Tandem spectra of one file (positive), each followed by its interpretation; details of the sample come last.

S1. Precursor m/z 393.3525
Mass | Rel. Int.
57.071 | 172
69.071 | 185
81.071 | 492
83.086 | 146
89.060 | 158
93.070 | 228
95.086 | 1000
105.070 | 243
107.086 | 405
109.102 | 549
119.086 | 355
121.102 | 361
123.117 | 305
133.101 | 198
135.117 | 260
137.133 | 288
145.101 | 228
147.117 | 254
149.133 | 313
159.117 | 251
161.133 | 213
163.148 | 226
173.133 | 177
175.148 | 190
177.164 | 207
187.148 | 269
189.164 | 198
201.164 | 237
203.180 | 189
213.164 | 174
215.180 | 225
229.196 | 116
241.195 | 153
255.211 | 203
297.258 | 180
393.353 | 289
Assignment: Small ions: 173.133 C13H17+, 163.148 C12H19+, 161.133 C12H17+, 159.117 C12H15+, 149.133 C11H17+, 147.117 C11H15+, 145.101 C11H13+, 137.133 C10H17+, 123.117 C9H15+, 119.086 C9H11+, 109.102 C8H13+, 107.086 C8H11+, 105.070 C8H9+, 95.086 C7H11+, 93.070 C7H9+, 89.060 C4H9O2+. Often a marker: 89.060 (polyethylene glycol unit); isomers are possible. Eluted at 421 s.

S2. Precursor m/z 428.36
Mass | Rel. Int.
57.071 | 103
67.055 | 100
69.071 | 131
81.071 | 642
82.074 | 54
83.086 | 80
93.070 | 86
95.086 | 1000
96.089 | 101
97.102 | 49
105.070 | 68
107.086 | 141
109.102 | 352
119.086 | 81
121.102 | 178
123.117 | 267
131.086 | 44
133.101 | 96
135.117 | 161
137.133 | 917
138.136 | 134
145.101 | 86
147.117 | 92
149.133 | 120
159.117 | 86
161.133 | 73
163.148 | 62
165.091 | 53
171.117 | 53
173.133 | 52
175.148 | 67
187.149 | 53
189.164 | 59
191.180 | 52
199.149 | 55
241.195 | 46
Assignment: The ion is C29H47O2+. What was isolated is the M+1 isotope of that ion. (p = 0.95). Eluted at 421 s.

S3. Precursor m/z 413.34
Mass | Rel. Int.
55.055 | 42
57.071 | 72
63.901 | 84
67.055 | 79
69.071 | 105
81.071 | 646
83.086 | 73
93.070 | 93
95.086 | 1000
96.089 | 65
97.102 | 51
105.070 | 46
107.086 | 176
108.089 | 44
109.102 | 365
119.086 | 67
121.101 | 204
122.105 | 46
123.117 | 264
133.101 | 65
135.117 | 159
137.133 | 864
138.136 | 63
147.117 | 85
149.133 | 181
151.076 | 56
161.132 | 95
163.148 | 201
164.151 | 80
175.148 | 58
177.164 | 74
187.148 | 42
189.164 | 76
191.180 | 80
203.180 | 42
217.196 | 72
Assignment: Small ions: 163.148 C12H19+, 161.132 C12H17+, 151.076 C9H11O2+, 149.133 C11H17+, 147.117 C11H15+, 137.133 C10H17+, 123.117 C9H15+, 119.086 C9H11+, 109.102 C8H13+, 107.086 C8H11+, 97.102 C7H13+, 95.086 C7H11+, 93.070 C7H9+, 83.086 C6H11+. Eluted at 422 s.

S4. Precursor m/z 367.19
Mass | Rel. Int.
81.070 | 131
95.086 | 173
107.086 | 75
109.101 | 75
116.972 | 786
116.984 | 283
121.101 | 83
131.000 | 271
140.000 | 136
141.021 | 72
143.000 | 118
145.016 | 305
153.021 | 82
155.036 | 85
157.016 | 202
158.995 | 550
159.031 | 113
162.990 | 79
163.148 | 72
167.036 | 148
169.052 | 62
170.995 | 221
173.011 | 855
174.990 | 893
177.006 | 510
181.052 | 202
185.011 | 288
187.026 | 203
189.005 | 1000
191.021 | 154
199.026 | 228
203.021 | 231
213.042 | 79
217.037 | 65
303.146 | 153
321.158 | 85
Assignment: Small ions: 109.101 C8H13+, 107.086 C8H11+, 95.086 C7H11+, 81.070 C6H9+. Eluted at 423 s.

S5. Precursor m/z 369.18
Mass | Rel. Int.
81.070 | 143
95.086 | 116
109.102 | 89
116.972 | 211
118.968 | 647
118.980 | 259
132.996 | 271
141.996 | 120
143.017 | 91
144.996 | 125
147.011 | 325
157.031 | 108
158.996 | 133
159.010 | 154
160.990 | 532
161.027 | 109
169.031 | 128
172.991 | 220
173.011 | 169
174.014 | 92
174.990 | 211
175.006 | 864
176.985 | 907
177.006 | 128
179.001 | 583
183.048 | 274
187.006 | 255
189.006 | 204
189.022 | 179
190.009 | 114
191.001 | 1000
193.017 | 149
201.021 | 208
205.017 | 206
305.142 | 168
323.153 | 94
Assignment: Reads as metal adduct ion. (p = 0.53). Eluted at 423 s.

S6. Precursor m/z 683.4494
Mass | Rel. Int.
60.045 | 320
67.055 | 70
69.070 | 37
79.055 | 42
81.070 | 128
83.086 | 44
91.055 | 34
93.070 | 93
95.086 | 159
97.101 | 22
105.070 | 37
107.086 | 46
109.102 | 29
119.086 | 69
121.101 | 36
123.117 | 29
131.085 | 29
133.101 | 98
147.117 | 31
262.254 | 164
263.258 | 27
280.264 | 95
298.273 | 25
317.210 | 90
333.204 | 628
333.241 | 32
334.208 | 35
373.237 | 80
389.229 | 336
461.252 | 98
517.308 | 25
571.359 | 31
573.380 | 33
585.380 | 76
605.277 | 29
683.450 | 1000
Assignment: Small ions: 119.086 C9H11+, 105.070 C8H9+, 95.086 C7H11+, 93.070 C7H9+, 91.055 C7H7+, 83.086 C6H11+, 81.070 C6H9+, 69.070 C5H9+. Eluted at 423 s.

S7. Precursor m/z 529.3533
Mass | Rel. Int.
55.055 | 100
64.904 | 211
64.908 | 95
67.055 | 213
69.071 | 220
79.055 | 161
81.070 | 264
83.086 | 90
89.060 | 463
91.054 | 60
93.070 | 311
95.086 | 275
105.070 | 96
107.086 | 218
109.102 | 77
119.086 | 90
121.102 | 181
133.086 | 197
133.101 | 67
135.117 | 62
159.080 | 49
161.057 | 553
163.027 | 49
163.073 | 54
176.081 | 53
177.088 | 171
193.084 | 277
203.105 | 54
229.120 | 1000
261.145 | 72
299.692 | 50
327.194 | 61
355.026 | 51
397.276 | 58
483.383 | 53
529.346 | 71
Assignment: Small ions: 119.086 C9H11+, 107.086 C8H11+, 105.070 C8H9+, 95.086 C7H11+, 93.070 C7H9+, 91.054 C7H7+, 89.060 C4H9O2+, 81.070 C6H9+, 79.055 C6H7+. Often a marker: 89.060 (polyethylene glycol unit); isomers are possible. Eluted at 424 s.

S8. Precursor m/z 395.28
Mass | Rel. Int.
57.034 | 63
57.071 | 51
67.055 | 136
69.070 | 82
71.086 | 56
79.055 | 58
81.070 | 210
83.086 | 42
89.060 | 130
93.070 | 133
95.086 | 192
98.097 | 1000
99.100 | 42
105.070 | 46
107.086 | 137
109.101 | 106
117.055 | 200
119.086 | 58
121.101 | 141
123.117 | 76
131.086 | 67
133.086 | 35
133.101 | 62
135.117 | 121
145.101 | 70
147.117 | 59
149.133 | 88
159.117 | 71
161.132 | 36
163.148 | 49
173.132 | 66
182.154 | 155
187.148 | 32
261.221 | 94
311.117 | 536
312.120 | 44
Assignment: Small ions: 173.132 C13H17+, 159.117 C12H15+, 149.133 C11H17+, 147.117 C11H15+, 145.101 C11H13+, 131.086 C10H11+, 123.117 C9H15+, 119.086 C9H11+, 117.055 C5H9O3+, 109.101 C8H13+, 107.086 C8H11+, 98.097 C6H12N+, 95.086 C7H11+, 93.070 C7H9+, 89.060 C4H9O2+, 81.070 C6H9+, 79.055 C6H7+, 67.055 C5H7+. Eluted at 425 s.

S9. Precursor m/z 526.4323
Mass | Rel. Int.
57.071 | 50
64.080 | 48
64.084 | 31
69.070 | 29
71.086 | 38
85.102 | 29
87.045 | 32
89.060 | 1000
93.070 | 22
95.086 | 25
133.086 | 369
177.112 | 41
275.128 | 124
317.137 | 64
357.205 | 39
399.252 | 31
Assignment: Small ions: 89.060 C4H9O2+. Often a marker: 89.060 (polyethylene glycol unit); isomers are possible. Eluted at 425 s.

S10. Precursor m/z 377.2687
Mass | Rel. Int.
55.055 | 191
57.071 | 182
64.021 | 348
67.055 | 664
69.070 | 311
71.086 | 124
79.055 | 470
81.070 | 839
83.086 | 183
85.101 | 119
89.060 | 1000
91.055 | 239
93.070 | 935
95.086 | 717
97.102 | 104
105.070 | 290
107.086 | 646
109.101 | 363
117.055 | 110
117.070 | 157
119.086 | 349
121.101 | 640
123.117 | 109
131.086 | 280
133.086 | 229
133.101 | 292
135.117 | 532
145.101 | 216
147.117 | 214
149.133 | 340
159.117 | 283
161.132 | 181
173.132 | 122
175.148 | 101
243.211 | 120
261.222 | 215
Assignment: Small ions: 161.132 C12H17+, 159.117 C12H15+, 149.133 C11H17+, 147.117 C11H15+, 145.101 C11H13+, 131.086 C10H11+, 123.117 C9H15+, 119.086 C9H11+, 117.070 C9H9+, 117.055 C5H9O3+, 109.101 C8H13+, 107.086 C8H11+, 105.070 C8H9+, 97.102 C7H13+, 95.086 C7H11+, 93.070 C7H9+, 91.055 C7H7+, 89.060 C4H9O2+, 85.101 C6H13+, 83.086 C6H11+, 81.070 C6H9+, 79.055 C6H7+, 71.086 C5H11+, 69.070 C5H9+. Often a marker: 91.055 (benzyl or tropylium), 89.060 (polyethylene glycol unit); isomers are possible. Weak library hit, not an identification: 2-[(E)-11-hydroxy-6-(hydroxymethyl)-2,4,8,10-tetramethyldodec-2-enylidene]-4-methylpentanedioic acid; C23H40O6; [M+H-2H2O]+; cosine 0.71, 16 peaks. Eluted at 425 s.

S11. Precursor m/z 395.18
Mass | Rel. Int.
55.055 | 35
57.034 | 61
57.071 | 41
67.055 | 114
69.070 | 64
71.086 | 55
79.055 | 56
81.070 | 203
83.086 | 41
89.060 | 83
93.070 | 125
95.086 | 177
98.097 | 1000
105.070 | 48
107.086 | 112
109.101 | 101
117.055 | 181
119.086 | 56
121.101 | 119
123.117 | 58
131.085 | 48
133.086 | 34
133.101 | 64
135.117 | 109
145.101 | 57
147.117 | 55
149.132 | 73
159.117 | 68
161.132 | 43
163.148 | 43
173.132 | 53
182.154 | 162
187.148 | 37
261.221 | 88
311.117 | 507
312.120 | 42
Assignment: Small ions: 173.132 C13H17+, 159.117 C12H15+, 147.117 C11H15+, 145.101 C11H13+, 123.117 C9H15+, 119.086 C9H11+, 117.055 C5H9O3+, 109.101 C8H13+, 107.086 C8H11+, 98.097 C6H12N+, 95.086 C7H11+, 93.070 C7H9+, 89.060 C4H9O2+, 81.070 C6H9+, 79.055 C6H7+, 69.070 C5H9+. Eluted at 425 s.

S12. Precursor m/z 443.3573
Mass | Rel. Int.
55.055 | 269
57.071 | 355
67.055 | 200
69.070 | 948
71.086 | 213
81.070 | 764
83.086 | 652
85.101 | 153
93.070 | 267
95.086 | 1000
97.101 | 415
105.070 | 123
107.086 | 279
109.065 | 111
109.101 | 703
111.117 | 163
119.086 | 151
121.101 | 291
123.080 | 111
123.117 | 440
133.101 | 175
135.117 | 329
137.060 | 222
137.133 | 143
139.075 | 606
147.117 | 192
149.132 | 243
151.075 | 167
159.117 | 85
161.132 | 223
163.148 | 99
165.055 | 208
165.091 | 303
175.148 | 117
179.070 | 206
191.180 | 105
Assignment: Small ions: 163.148 C12H19+, 161.132 C12H17+, 159.117 C12H15+, 149.132 C11H17+, 147.117 C11H15+, 137.133 C10H17+, 123.117 C9H15+, 123.080 C8H11O+, 119.086 C9H11+, 111.117 C8H15+, 109.101 C8H13+, 109.065 C7H9O+, 107.086 C8H11+, 105.070 C8H9+, 97.101 C7H13+, 95.086 C7H11+, 93.070 C7H9+, 85.101 C6H13+, 83.086 C6H11+, 81.070 C6H9+, 71.086 C5H11+, 69.070 C5H9+, 67.055 C5H7+. Eluted at 426 s.

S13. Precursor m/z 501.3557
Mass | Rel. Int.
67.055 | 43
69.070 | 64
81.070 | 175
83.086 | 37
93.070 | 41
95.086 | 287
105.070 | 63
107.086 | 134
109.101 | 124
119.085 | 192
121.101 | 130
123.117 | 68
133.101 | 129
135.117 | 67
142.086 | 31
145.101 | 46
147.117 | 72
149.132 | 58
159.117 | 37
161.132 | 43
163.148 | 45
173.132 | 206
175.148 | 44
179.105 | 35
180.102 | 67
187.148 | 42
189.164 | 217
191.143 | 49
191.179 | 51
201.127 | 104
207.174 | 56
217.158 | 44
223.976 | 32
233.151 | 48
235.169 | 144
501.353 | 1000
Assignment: Small ions: 173.132 C13H17+, 163.148 C12H19+, 161.132 C12H17+, 159.117 C12H15+, 149.132 C11H17+, 147.117 C11H15+, 142.086 C7H12NO2+, 123.117 C9H15+, 119.085 C9H11+, 109.101 C8H13+, 107.086 C8H11+, 105.070 C8H9+, 95.086 C7H11+, 93.070 C7H9+, 81.070 C6H9+, 69.070 C5H9+, 67.055 C5H7+. Eluted at 426 s.

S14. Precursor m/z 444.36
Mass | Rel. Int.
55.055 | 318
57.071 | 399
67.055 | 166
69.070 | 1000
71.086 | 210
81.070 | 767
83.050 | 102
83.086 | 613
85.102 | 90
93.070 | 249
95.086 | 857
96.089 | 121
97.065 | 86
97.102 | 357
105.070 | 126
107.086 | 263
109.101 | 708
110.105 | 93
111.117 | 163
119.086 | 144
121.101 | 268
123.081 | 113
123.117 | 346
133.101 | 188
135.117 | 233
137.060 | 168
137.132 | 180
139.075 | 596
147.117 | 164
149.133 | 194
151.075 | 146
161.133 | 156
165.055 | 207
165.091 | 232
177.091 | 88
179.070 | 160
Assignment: Small ions: 161.133 C12H17+, 149.133 C11H17+, 147.117 C11H15+, 137.132 C10H17+, 123.117 C9H15+, 123.081 C8H11O+, 119.086 C9H11+, 111.117 C8H15+, 109.101 C8H13+, 107.086 C8H11+, 105.070 C8H9+, 97.102 C7H13+, 97.065 C6H9O+, 95.086 C7H11+, 93.070 C7H9+, 85.102 C6H13+, 83.086 C6H11+, 83.050 C5H7O+, 81.070 C6H9+, 71.086 C5H11+, 69.070 C5H9+, 67.055 C5H7+. Eluted at 427 s.

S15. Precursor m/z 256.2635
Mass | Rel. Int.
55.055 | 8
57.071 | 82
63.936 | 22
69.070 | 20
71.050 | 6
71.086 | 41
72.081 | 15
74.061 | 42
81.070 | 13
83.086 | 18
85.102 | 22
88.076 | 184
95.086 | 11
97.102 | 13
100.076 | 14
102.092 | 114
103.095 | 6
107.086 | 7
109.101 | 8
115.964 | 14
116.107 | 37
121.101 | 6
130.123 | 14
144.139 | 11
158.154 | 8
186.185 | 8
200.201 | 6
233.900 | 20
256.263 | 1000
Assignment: Small ions: 144.139 C8H18NO+, 130.123 C7H16NO+, 116.107 C6H14NO+, 102.092 C5H12NO+, 100.076 C5H10NO+, 97.102 C7H13+, 88.076 C4H10NO+, 85.102 C6H13+, 83.086 C6H11+, 74.061 C3H8NO+, 72.081 C4H10N+, 71.086 C5H11+, 69.070 C5H9+. Eluted at 427 s.

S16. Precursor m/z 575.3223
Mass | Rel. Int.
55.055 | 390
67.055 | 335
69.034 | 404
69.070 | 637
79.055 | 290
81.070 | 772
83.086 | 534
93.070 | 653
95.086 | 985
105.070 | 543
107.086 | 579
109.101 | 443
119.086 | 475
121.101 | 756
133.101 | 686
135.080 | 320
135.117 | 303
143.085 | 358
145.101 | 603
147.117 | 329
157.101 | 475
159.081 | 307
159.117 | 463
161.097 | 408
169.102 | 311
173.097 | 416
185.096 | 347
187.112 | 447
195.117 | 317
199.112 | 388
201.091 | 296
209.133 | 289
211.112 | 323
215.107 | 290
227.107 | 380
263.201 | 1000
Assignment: Small ions: 169.102 C13H13+, 159.117 C12H15+, 157.101 C12H13+, 147.117 C11H15+, 145.101 C11H13+, 143.085 C11H11+, 135.080 C9H11O+, 119.086 C9H11+, 109.101 C8H13+, 107.086 C8H11+, 105.070 C8H9+, 95.086 C7H11+, 93.070 C7H9+, 83.086 C6H11+, 81.070 C6H9+, 79.055 C6H7+, 69.034 C4H5O+, 67.055 C5H7+. Eluted at 428 s.

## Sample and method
Sample origin: Euphorbiaceae
Acquired on: Q-Exactive Plus
Preparation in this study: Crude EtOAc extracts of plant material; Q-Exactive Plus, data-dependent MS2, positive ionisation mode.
Material: plant crude extract
Method: Q-Exactive Plus, ddMS2, positive mode
Extract: ethyl acetate
Setting: New Caledonia
Title: New Caledonian Euphorbiaceae part1
